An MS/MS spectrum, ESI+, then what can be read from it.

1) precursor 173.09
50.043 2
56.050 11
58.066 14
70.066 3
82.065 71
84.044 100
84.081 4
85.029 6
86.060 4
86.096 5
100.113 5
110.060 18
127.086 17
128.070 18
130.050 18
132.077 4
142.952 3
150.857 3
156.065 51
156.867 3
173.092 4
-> By mass alone: 110.060 C6H8NO+, 86.096 C5H12N+, 58.066 C3H8N+. RT = 12.3 min

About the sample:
Sample origin: Homo sapiens
Acquired on: Q Exactive
Study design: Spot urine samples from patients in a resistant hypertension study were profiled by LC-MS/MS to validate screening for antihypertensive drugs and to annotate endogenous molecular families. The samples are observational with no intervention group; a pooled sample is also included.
Extract: chloroform/methanol/water (1:3:1)
Method: pHILIC, Q Exactive, positive mode MS/MS
Material: urine
Clinical group: resistant hypertension patients
Smoking: NonSmoker
Title: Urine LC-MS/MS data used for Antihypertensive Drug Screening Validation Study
